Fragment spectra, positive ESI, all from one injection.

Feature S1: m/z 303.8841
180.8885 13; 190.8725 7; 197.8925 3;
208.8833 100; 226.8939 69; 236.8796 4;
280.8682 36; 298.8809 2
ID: Likely inorganic or metal-containing ion. Observed at 0.3 min.

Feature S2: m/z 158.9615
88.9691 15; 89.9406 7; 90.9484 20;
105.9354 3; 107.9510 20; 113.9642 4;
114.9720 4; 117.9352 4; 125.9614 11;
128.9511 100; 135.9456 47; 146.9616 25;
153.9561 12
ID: Likely inorganic or metal-containing ion. Observed at 0.4 min.

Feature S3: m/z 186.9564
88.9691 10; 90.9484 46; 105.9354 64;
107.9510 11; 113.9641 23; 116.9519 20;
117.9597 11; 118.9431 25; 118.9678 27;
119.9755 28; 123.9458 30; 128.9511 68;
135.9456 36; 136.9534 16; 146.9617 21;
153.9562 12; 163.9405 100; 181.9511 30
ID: Likely inorganic or metal-containing ion. Observed at 0.5 min.

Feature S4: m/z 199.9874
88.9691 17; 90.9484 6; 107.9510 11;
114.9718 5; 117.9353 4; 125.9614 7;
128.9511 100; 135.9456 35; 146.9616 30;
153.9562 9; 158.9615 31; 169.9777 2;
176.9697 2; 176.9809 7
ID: Likely inorganic or metal-containing ion. Observed at 0.5 min.

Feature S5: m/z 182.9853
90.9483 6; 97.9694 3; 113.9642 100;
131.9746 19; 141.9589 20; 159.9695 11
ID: Likely inorganic or metal-containing ion. Observed at 0.5 min.

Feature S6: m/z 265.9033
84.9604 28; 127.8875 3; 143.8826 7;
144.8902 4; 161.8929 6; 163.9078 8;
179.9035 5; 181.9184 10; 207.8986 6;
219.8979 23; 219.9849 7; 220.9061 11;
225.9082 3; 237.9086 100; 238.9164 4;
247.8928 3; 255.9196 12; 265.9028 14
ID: Likely inorganic or metal-containing ion. Observed at 0.5 min.

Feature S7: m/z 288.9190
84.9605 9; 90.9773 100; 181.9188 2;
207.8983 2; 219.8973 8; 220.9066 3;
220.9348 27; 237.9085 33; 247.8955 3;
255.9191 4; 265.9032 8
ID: Likely inorganic or metal-containing ion. Observed at 0.5 min.

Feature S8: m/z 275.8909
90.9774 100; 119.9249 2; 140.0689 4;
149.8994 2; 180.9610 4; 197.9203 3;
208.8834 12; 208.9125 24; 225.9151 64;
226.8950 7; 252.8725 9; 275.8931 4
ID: Likely inorganic or metal-containing ion. Observed at 0.5 min.

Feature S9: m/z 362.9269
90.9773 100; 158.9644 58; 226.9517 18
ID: Reads as salt cluster ion (C5H5O10Na6+). Observed at 0.6 min.

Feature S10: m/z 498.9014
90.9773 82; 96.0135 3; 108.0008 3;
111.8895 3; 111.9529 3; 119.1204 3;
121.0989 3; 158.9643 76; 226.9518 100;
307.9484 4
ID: Reads as salt cluster ion (C7H3O10F6Na6+). Observed at 0.6 min.

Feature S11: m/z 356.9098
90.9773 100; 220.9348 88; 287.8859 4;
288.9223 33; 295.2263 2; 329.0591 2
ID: Likely inorganic or metal-containing ion. This scan alone may not settle the call. Observed at 0.6 min.

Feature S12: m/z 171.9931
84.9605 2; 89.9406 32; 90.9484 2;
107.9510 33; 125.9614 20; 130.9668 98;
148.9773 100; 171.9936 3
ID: Likely inorganic or metal-containing ion. Observed at 0.6 min.

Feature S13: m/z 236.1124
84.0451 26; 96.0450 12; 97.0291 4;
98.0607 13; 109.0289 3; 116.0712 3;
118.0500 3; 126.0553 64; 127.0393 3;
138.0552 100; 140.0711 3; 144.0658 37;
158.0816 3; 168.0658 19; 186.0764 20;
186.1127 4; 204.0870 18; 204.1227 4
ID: Fragments: 144.0658 C6H10NO3+, 138.0552 C7H8NO2+, 126.0553 C6H8NO2+, 84.0451 C4H6NO+. Likely Methyl 2-acetamido-2-deoxy-glucopyranoside, COC1OC(CO)C(O)C(O)C1NC(C)=O or a close isomer (C9H17NO6, [M+H]+). Likely class: Organooxygen compounds. Observed at 0.6 min.

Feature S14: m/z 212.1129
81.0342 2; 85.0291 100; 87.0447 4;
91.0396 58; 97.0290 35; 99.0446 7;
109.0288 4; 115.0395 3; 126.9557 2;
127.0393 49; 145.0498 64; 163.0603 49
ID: Fragments: 145.0498 C6H9O4+, 85.0291 C4H5O2+. Tentatively Methyl beta-galactoside, COC1OC(CO)C(O)C(O)C1O or a related isomer (C7H14O6, [M+NH4]+). Likely class: Organooxygen compounds. Observed at 0.7 min.
Structure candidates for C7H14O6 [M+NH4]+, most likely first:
Methyl beta-galactoside, COC1OC(CO)C(O)C(O)C1O, p=0.51
1-(5-hydroxy-4-methoxy-1,3-dioxan-2-yl)ethane-1,2-diol, COC1OC(C(O)CO)OCC1O, p=0.11
not listed, p=0.38

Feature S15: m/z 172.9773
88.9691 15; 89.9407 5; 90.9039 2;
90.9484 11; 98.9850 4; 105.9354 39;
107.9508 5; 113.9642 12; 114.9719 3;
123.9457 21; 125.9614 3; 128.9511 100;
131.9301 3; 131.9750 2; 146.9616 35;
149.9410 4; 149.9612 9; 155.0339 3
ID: Likely inorganic or metal-containing ion. Observed at 0.7 min.

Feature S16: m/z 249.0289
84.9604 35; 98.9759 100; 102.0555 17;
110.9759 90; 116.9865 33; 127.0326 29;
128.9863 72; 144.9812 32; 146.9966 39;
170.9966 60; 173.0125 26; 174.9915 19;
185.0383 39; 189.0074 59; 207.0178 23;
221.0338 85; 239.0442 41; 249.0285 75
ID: Reads as calcium adduct ion (CaC7H13O7+). Observed at 0.8 min.

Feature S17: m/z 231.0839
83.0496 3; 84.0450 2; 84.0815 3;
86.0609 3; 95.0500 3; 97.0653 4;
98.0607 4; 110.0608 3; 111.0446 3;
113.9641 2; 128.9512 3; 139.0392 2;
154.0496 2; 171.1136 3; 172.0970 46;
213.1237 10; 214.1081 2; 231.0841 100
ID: Ion formula probably C8H16NaO6+. This ion alone may not settle the call. Observed at 0.8 min.

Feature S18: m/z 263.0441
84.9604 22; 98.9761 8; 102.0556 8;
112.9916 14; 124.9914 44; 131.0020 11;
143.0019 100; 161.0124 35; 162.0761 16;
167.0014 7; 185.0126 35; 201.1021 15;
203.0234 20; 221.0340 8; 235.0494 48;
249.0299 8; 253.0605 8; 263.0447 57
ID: Reads as calcium adduct ion (CaC8H15O7+). Observed at 0.8 min.

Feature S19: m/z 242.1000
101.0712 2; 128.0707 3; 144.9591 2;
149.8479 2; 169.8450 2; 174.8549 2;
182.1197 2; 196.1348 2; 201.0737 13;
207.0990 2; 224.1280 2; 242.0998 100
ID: Ion formula probably C9H17NNaO5+. This scan alone may not settle the call. Observed at 0.9 min.

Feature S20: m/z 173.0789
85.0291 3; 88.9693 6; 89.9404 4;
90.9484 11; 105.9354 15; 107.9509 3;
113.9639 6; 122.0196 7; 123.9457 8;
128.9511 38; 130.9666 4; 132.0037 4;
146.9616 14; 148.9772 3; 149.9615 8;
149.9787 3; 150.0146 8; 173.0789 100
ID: Likely inorganic or metal-containing ion. This scan alone may not settle the call. Observed at 0.9 min.

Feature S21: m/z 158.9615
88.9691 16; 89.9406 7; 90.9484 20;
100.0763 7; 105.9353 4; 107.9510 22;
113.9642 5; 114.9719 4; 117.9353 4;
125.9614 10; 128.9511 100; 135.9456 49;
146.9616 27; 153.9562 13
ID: Likely inorganic or metal-containing ion. Observed at 0.9 min.

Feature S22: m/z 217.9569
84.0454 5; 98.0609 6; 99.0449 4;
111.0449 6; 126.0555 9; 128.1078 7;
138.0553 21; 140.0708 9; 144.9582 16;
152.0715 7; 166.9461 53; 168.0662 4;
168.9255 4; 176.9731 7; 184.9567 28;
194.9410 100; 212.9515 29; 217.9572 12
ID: Reads as iron adduct ion (FeC5H8NO3S+). Observed at 0.9 min.

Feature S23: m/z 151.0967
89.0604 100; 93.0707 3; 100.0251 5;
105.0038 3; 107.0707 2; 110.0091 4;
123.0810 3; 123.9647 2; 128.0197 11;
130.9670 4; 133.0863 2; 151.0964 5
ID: Likely Triethylene glycol, OCCOCCOCCO (C6H14O4, [M+H]+). Likely class: Organooxygen compounds. Observed at 0.9 min.
Structure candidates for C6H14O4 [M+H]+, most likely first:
Triethylene glycol, OCCOCCOCCO, p=0.72
not listed, p=0.28

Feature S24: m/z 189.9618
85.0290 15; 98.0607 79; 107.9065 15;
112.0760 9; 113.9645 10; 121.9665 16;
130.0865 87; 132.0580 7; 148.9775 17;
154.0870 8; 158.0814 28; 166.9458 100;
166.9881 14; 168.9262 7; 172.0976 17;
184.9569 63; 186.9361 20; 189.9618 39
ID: Likely inorganic or metal-containing ion. This scan alone may not settle the call. Observed at 0.9 min.

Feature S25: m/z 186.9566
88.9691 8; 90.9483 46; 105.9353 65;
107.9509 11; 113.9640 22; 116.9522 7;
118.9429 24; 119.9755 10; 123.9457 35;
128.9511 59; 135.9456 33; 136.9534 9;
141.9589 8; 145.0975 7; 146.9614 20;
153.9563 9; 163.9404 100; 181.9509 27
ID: Likely inorganic or metal-containing ion. Observed at 1.0 min.

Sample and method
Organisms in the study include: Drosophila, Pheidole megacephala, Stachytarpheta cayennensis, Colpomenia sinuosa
Mass spectrometer: Q Exactive
Material: seawater dissolved organic matter
Method: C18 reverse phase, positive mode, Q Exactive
Latitude and longitude as deposited: 21.63 N, 158.04 W
Extract: methanol (100%)
Project: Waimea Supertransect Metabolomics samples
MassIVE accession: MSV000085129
